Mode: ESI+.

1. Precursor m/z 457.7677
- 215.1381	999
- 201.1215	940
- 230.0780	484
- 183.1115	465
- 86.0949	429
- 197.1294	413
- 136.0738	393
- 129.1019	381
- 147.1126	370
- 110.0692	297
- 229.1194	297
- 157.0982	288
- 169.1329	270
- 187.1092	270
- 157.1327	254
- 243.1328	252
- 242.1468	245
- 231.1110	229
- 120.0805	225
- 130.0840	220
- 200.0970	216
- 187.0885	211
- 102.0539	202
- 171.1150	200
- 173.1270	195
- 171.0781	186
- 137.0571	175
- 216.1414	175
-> Low-mass fragments fit 169.1329 C9H17N2O+, 157.1327 C8H17N2O+, 129.1019 C6H13N2O+, 120.0805 C8H10N+, 102.0539 C4H8NO2+. Often a marker: 120.0805 (phenylalanine immonium); isomers are possible. No formula scored well. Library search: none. RT = 117 s

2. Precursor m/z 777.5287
- 777.5275	999 C48H73O8+ (precursor)
- 353.2463	527 C24H33O2+
- 371.2560	379 C24H35O3+
- 335.2354	215 C24H31O+
- 429.2614	207 C26H37O5+
- 373.1966	193
- 389.2675	190 C24H37O4+
- 371.1822	123 C22H27O5+
- 373.2726	105 C24H37O3+
- 159.1173	91
- 354.2488	86
- 355.2617	77 C24H35O2+
- 157.0983	73
- 356.2660	73
- 355.1927	69
- 317.2231	68
- 374.2035	65
- 372.2163	63
- 372.2568	60
- 95.0848	57 C7H11+
- 305.2056	57
- 390.2733	56
- 337.1976	55
- 121.1004	52 C9H13+
- 234.1501	51
- 135.1143	50
- 343.2626	50 C23H35O2+
- 177.1248	47
-> Ion formula probably C48H73O8+. RT = 160 s

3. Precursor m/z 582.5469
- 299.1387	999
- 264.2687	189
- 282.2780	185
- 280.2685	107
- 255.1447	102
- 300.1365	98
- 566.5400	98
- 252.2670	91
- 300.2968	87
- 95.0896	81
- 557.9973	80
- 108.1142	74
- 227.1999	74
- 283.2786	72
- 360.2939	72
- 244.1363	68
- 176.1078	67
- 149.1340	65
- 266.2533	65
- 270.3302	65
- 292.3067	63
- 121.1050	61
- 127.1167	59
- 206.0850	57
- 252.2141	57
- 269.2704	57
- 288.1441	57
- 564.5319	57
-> Ion formula probably C36H72NO4+. This scan alone may not settle the call. Some main peaks are unassigned, so the spectrum may be mixed. RT = 403 s

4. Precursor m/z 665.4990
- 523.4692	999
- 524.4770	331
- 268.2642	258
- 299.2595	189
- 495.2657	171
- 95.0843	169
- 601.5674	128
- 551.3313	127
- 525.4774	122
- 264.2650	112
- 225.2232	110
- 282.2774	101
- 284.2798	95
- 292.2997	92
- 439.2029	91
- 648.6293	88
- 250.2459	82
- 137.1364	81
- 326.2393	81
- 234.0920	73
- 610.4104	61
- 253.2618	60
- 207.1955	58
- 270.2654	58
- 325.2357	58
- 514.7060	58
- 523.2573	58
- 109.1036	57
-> Mass differences fit C2H8NO4P to 524.4770. Low-mass fragments fit 95.0843 C7H11+. No formula scored well. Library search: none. RT = 416 s

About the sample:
Species: Mus musculus
Instrument: impact
Study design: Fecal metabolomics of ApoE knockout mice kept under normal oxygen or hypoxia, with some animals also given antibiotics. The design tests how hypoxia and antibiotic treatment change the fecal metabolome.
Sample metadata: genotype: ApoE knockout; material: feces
Data set: ApoE-Knockout Mice Hypoxia Antibiotics
